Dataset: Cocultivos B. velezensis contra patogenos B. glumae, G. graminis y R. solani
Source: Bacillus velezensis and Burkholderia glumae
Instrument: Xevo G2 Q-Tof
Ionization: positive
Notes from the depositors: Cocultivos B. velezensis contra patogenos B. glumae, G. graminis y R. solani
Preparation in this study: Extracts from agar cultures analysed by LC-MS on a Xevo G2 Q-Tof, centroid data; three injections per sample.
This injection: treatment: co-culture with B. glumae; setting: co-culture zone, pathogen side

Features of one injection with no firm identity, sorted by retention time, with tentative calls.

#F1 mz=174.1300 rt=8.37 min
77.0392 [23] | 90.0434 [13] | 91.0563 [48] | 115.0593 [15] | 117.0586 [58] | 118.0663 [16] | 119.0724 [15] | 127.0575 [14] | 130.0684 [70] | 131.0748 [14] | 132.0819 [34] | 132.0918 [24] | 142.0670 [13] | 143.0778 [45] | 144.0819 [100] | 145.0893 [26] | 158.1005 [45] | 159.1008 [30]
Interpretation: Precursor loses C3H6 to 132.0819, C4H8 to 118.0663. Ion formula probably C12H16N+. This scan alone may not settle the call. Some main peaks are unassigned, so the spectrum may be mixed.

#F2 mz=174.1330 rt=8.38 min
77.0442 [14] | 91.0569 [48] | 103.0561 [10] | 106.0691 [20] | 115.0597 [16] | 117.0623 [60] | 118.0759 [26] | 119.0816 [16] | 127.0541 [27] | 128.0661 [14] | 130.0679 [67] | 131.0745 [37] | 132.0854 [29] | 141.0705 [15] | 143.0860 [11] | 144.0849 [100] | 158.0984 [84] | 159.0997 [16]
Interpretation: Precursor loses C3H6 to 132.0854, C3H9N to 115.0597, C5H8 to 106.0691. No formula scored well. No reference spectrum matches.

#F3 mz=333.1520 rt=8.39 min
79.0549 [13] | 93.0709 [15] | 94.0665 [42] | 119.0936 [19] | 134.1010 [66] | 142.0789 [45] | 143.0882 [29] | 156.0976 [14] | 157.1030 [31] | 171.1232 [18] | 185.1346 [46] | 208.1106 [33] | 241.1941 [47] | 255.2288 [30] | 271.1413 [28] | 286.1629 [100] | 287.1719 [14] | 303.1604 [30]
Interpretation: By mass alone: 157.1030 C12H13+, 94.0665 C6H8N+, 93.0709 C7H9+, 79.0549 C6H7+. No formula scored well. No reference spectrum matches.

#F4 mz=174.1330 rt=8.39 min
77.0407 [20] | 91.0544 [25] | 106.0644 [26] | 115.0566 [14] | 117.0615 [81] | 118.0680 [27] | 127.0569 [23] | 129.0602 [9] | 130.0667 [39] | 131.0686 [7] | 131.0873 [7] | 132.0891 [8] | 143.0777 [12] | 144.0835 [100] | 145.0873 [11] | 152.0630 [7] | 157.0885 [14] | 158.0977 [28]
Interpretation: Ion formula probably C9H20NS+. The call may need more than this one scan.

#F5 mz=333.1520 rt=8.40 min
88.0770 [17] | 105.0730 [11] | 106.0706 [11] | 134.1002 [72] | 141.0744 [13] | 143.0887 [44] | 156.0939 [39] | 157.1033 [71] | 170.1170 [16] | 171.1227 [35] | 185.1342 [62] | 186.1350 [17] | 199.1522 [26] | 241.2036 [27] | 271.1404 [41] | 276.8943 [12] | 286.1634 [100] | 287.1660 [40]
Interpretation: By mass alone: 88.0770 C4H10NO+. No formula scored well. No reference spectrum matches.

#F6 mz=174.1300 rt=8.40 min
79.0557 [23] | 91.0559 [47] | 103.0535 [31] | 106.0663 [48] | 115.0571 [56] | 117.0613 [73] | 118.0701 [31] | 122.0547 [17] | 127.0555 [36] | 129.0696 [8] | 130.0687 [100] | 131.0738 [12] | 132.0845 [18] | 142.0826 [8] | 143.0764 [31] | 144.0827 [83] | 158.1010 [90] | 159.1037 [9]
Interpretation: Precursor loses C5H8 to 106.0663. Ion formula probably C12H16N+. This scan alone may not settle the call. Some main peaks are unassigned, so the spectrum may be mixed.

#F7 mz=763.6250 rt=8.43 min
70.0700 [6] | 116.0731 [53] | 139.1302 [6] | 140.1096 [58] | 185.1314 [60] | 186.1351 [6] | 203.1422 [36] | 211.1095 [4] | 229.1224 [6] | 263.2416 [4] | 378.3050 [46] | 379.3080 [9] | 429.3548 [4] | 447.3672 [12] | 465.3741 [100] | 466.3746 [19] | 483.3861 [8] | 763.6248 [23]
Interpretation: Ion formula probably C45H83N2O7+.

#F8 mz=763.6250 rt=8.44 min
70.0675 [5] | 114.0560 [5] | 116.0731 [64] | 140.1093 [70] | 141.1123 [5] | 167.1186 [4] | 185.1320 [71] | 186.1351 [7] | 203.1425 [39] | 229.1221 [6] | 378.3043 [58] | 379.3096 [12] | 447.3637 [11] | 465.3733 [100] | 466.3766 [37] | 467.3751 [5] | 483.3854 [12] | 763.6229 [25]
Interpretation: Ion formula probably C45H83N2O7+.

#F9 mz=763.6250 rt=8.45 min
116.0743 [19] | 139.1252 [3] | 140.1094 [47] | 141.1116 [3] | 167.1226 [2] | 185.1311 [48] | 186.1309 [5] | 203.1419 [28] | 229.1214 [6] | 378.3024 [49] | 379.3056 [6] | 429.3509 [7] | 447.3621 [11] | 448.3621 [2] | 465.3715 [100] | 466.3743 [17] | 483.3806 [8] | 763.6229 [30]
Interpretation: Ion formula probably C45H83N2O7+. (p = 0.51).
Structure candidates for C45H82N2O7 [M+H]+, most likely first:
29% CCCCCC=CCC=CCCCCCCCC(=O)OC(CCCCCCCCCCCCC)CCCCCCCC(=O)NCC(=O)NC(CO)C(=O)O
71% none of these

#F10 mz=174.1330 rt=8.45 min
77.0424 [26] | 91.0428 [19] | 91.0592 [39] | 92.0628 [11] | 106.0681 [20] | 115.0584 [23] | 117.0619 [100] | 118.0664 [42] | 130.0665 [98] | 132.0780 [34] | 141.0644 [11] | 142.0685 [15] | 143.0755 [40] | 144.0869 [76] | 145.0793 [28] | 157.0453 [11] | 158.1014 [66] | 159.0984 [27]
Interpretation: Precursor loses C3H9N to 115.0584. No formula scored well. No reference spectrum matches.

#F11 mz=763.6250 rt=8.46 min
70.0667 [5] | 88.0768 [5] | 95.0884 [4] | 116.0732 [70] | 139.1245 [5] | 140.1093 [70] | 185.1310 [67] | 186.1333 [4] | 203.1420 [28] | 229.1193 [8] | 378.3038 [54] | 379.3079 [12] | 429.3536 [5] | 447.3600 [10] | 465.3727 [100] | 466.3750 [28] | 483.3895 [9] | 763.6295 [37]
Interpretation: Ion formula probably C45H83N2O7+.

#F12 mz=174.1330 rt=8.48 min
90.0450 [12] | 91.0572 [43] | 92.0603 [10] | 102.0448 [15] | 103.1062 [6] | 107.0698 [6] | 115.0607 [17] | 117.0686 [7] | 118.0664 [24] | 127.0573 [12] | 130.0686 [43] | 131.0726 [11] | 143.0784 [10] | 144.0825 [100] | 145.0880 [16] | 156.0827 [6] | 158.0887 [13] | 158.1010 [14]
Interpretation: No formula scored well. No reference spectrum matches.

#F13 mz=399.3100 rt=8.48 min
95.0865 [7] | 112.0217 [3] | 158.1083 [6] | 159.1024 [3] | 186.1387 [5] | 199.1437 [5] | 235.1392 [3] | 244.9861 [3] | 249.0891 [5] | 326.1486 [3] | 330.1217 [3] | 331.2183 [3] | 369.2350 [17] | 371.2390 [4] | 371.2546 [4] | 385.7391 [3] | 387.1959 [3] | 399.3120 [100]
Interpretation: By mass alone: 95.0865 C7H11+. No formula scored well. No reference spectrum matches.

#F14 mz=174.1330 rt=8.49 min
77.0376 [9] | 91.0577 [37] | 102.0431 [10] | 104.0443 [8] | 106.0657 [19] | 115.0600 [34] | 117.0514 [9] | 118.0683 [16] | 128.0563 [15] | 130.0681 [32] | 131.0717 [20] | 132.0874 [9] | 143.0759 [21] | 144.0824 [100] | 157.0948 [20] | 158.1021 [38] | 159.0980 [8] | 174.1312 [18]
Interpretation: Precursor loses C3H9N to 115.0600. No formula scored well. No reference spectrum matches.

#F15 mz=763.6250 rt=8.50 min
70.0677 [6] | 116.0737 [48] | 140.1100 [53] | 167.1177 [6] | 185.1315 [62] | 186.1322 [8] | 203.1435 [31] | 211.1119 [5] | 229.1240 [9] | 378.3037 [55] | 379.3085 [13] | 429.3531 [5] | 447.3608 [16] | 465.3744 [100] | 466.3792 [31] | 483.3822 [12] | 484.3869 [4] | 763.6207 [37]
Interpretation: Ion formula probably C45H83N2O7+.
